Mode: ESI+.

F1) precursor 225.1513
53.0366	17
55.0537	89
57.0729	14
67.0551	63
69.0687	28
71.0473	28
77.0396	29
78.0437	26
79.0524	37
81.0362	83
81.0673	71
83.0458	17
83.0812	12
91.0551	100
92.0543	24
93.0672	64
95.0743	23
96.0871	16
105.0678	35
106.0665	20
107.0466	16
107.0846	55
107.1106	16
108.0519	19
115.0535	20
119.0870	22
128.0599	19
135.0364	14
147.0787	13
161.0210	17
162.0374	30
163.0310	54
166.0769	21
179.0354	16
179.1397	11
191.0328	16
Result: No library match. No formula scored well. Mass differences fit C3H9N to 166.0769. By mass alone: 67.0551 C5H7+. tR 26.4 min.

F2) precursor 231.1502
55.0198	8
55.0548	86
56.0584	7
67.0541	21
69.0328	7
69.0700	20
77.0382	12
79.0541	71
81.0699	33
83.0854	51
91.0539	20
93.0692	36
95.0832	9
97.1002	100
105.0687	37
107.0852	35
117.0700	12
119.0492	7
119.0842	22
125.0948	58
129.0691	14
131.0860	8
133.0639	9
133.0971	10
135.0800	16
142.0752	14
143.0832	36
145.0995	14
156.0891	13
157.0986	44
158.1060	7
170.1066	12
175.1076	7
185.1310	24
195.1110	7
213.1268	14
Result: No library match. Ranked ion formulas (unconfirmed): C14H19N2O+ 0.12. By mass alone: 117.0700 C9H9+, 107.0852 C8H11+, 97.1002 C7H13+, 91.0539 C7H7+, 83.0854 C6H11+, 81.0699 C6H9+, 79.0541 C6H7+, 77.0382 C6H5+, 69.0700 C5H9+, 67.0541 C5H7+, 55.0548 C4H7+. Commonly read as 91.0539 (benzyl or tropylium), though other structures fit. tR 26.8 min.

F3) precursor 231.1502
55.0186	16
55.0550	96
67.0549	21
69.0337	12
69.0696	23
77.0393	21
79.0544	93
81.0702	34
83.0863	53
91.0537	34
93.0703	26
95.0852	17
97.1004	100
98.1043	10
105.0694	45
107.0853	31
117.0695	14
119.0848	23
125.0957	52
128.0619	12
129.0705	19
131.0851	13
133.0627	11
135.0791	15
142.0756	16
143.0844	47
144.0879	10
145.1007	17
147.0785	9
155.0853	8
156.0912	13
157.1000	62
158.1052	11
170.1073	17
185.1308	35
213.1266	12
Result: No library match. Ranked ion formulas (unconfirmed): C14H19N2O+ 0.16. By mass alone: 155.0853 C12H11+, 117.0695 C9H9+, 107.0853 C8H11+, 105.0694 C8H9+, 97.1004 C7H13+, 95.0852 C7H11+, 93.0703 C7H9+, 83.0863 C6H11+, 81.0702 C6H9+, 79.0544 C6H7+, 69.0696 C5H9+, 67.0549 C5H7+, 55.0550 C4H7+, 55.0186 C3H3O+. tR 26.9 min.

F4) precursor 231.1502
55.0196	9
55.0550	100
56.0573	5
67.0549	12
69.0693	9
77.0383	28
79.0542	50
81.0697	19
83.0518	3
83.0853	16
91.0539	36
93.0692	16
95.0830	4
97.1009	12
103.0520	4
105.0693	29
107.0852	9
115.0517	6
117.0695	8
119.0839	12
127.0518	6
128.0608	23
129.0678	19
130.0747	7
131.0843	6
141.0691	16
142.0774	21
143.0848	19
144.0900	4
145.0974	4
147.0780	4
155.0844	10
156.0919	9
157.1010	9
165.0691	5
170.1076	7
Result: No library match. Ranked ion formulas (unconfirmed): C14H19N2O+ 0.14. By mass alone: 157.1010 C12H13+, 143.0848 C11H11+, 117.0695 C9H9+, 107.0852 C8H11+, 105.0693 C8H9+, 97.1009 C7H13+, 91.0539 C7H7+, 83.0853 C6H11+, 81.0697 C6H9+, 79.0542 C6H7+, 77.0383 C6H5+, 69.0693 C5H9+, 67.0549 C5H7+, 55.0550 C4H7+. Commonly read as 91.0539 (benzyl or tropylium), though other structures fit. tR 26.9 min.

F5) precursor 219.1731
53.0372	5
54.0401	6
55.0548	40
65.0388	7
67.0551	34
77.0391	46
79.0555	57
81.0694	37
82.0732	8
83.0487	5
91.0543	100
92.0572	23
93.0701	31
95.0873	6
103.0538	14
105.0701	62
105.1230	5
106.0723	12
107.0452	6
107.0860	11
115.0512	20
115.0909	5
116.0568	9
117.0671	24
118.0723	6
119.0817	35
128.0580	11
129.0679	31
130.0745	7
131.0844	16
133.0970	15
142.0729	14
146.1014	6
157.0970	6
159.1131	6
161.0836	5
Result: Likely formula C15H22O ([M+H]+, ion C15H23O+). tR 25.9 min.
Peak assignments: 53.0372 C4H5+ (C11H18O lost) | 55.0548 C4H7+ (C11H16O lost) | 65.0388 C5H5+ (C10H18O lost) | 67.0551 C5H7+ (C10H16O lost) | 77.0391 C6H5+ (C9H18O lost) | 81.0694 C6H9+ (C9H14O lost) | 83.0487 C5H7O+ (C10H16 lost) | 91.0543 C7H7+ (C8H16O lost) | 93.0701 C7H9+ (C8H14O lost) | 103.0538 C8H7+ (C7H16O lost) | 105.0701 C8H9+ (C7H14O lost) | 107.0860 C8H11+ (C7H12O lost)

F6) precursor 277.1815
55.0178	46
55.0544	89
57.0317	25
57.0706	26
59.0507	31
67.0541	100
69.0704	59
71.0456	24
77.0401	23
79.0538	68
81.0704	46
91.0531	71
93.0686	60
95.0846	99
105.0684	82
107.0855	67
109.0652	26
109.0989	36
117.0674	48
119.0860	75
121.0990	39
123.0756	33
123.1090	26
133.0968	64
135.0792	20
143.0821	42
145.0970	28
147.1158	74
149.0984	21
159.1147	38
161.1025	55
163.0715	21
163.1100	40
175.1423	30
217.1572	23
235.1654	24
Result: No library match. Ranked ion formulas (unconfirmed): C14H29O3S+ 0.21. By mass alone: 107.0855 C8H11+, 81.0704 C6H9+, 79.0538 C6H7+, 69.0704 C5H9+, 67.0541 C5H7+, 57.0706 C4H9+, 57.0317 C3H5O+, 55.0544 C4H7+, 55.0178 C3H3O+. tR 26.3 min.

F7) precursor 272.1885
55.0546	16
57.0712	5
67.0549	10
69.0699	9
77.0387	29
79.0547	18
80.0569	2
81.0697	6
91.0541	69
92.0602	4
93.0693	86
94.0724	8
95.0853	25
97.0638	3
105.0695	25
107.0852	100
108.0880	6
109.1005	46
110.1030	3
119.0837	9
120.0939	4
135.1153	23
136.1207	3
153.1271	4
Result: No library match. No formula scored well. By mass alone: 107.0852 C8H11+, 95.0853 C7H11+, 81.0697 C6H9+, 79.0547 C6H7+, 69.0699 C5H9+, 67.0549 C5H7+, 55.0546 C4H7+. tR 25.9 min.

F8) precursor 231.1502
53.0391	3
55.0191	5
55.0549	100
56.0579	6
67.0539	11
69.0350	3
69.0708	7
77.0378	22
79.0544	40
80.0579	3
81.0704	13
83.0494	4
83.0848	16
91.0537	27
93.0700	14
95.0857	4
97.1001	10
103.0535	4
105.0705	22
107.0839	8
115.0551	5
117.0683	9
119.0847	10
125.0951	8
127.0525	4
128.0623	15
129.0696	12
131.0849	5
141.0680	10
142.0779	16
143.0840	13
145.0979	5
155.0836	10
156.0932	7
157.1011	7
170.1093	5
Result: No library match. Ranked ion formulas (unconfirmed): C14H19N2O+ 0.20. By mass alone: 157.1011 C12H13+, 97.1001 C7H13+, 93.0700 C7H9+, 83.0848 C6H11+, 81.0704 C6H9+, 79.0544 C6H7+, 69.0708 C5H9+, 67.0539 C5H7+, 55.0549 C4H7+. tR 26.8 min.

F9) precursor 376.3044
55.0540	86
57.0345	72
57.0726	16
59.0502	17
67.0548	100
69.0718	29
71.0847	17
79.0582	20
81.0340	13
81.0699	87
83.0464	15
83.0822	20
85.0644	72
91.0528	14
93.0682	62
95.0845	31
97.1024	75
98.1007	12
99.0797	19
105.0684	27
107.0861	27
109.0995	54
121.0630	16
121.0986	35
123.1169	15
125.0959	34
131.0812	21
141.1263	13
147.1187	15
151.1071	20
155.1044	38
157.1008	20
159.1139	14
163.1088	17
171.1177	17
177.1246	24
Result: Likely formula C20H38O5 ([M+NH4]+, ion C20H42NO5+). tR 26.0 min.
Peak assignments: 55.0540 C4H7+ | 57.0345 C3H5O+ | 59.0502 C3H7O+ | 67.0548 C5H7+ | 71.0847 C5H11+ | 81.0340 C5H5O+ | 81.0699 C6H9+ | 85.0644 C5H9O+ | 91.0528 C7H7+ | 93.0682 C7H9+ | 95.0845 C7H11+ | 99.0797 C6H11O+ | 105.0684 C8H9+ | 107.0861 C8H11+ | 109.0995 C8H13+ | 121.0630 C8H9O+ | 123.1169 C9H15+ | 125.0959 C8H13O+ | 141.1263 C9H17O+ | 155.1044 C9H15O2+ | 157.1008 C12H13+

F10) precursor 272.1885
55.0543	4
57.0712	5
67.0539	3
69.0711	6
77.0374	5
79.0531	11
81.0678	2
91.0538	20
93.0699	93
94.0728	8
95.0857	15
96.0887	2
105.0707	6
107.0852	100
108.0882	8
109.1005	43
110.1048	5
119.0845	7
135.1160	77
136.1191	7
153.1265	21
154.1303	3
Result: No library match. No formula scored well. By mass alone: 107.0852 C8H11+, 95.0857 C7H11+, 93.0699 C7H9+, 69.0711 C5H9+. tR 25.9 min.

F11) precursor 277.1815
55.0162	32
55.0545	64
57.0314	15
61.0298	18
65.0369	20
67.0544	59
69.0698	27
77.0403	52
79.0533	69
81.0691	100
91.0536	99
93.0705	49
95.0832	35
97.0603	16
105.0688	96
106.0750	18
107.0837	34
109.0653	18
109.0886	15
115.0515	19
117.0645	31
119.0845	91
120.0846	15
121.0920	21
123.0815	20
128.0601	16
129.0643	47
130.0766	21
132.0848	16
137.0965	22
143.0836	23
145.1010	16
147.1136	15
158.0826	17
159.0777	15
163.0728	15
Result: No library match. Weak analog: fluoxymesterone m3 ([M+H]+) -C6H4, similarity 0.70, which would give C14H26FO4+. Ranked ion formulas (unconfirmed): C14H29O3S+ 0.26. By mass alone: 137.0965 C9H13O+, 109.0653 C7H9O+, 93.0705 C7H9+, 69.0698 C5H9+, 67.0544 C5H7+, 55.0545 C4H7+, 55.0162 C3H3O+. tR 26.3 min.

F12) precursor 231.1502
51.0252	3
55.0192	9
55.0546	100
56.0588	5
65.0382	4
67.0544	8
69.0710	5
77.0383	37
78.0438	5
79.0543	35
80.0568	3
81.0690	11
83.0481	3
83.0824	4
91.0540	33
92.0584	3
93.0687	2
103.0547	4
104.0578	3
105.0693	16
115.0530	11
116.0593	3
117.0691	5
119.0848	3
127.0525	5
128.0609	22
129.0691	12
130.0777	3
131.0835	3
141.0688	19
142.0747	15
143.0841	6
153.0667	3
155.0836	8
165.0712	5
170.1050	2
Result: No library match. Ranked ion formulas (unconfirmed): C14H19N2O+ 0.12. By mass alone: 91.0540 C7H7+, 79.0543 C6H7+, 77.0383 C6H5+, 69.0710 C5H9+, 67.0544 C5H7+, 55.0546 C4H7+. Commonly read as 91.0540 (benzyl or tropylium), though other structures fit. tR 26.8 min.

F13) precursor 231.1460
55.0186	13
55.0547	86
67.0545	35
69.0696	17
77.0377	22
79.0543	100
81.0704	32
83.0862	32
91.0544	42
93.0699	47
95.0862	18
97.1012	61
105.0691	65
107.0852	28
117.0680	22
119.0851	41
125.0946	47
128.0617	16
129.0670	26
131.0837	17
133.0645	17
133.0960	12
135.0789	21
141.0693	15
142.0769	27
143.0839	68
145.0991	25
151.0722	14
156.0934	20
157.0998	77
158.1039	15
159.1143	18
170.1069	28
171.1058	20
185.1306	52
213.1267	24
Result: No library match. Ranked ion formulas (unconfirmed): C14H19N2O+ 0.22. By mass alone: 119.0851 C9H11+, 107.0852 C8H11+, 97.1012 C7H13+, 95.0862 C7H11+, 93.0699 C7H9+, 91.0544 C7H7+, 83.0862 C6H11+, 81.0704 C6H9+, 79.0543 C6H7+, 69.0696 C5H9+, 67.0545 C5H7+, 55.0547 C4H7+, 55.0186 C3H3O+. Commonly read as 91.0544 (benzyl or tropylium), though other structures fit. tR 27.0 min.

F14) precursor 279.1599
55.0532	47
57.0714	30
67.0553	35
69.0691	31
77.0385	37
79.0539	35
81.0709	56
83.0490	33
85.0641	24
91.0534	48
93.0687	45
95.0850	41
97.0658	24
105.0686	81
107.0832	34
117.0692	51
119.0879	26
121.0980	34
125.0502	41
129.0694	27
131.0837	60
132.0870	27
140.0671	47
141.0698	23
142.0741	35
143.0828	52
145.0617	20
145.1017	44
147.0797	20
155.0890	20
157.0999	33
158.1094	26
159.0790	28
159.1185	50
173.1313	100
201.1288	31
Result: Likely formula C16H22O4 ([M+H]+, ion C16H23O4+). tR 26.5 min.
Peak assignments: 55.0532 C4H7+ | 67.0553 C5H7+ | 69.0691 C5H9+ | 77.0385 C6H5+ | 79.0539 C6H7+ | 81.0709 C6H9+ (C10H14O4 lost) | 83.0490 C5H7O+ (C11H16O3 lost) | 85.0641 C5H9O+ (C11H14O3 lost) | 91.0534 C7H7+ (C9H16O4 lost) | 93.0687 C7H9+ (C9H14O4 lost) | 95.0850 C7H11+ (C9H12O4 lost) | 97.0658 C6H9O+ (C10H14O3 lost) | 105.0686 C8H9+ (C8H14O4 lost) | 117.0692 C9H9+ (C7H14O4 lost) | 147.0797 C10H11O+ (C6H12O3 lost) | 157.0999 C12H13+ (C4H10O4 lost) | 159.0790 C11H11O+ (C5H12O3 lost) | 173.1313 C13H17+ (C3H6O4 lost)

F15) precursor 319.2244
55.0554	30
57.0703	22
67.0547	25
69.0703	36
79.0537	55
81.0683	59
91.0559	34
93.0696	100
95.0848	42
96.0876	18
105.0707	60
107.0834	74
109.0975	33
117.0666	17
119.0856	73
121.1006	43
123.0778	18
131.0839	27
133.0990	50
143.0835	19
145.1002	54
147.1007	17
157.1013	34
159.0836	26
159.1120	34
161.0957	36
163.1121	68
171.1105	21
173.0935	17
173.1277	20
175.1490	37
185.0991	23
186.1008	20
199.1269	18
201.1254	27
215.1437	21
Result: Likely formula C20H30O3 ([M+H]+, ion C20H31O3+). tR 26.0 min.
Peak assignments: 55.0554 C4H7+ | 57.0703 C4H9+ | 67.0547 C5H7+ | 69.0703 C5H9+ | 79.0537 C6H7+ | 81.0683 C6H9+ | 93.0696 C7H9+ | 95.0848 C7H11+ | 105.0707 C8H9+ | 119.0856 C9H11+ | 143.0835 C11H11+ (C9H20O3 lost) | 147.1007 C7H15O3+ (C13H16 lost) | 157.1013 C12H13+ (C8H18O3 lost) | 161.0957 C11H13O+ (C9H18O2 lost) | 163.1121 C11H15O+ (C9H16O2 lost) | 175.1490 C13H19+ (C7H12O3 lost) | 201.1254 C14H17O+ (C6H14O2 lost) | 215.1437 C15H19O+ (C5H12O2 lost)
Possible structures for C20H30O3 [M+H]+ (probability): C=CC1=CC(=O)C2C(CCC3C(C)(C)C(O)CC(O)C23C)C1C (6%) | CC1=CC(=O)C(=O)C(C)CC(CO)C(C)CC2C=C(C)C2CC1 (5%) | not listed (89%)

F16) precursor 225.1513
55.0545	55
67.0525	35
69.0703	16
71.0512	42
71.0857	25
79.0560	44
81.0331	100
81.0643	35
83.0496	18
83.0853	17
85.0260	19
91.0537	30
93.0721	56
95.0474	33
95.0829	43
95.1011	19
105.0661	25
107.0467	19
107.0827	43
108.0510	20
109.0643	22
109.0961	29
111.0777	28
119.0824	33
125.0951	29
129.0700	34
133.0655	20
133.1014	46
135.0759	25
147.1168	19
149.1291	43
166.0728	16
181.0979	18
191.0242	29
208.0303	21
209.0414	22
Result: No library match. No formula scored well. tR 26.4 min.

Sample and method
Species: Sarcandra hainanensis
MS platform: 6520B Q-TOF LC/MS
Preparation in this study: Plant extract analysed by UPLC-MS/MS on an Agilent 6520B Q-TOF in positive mode, with separate acquisitions for precursor ranges 200-400, 400-600 and 600-1000.
Run details: material: plant extract
Project: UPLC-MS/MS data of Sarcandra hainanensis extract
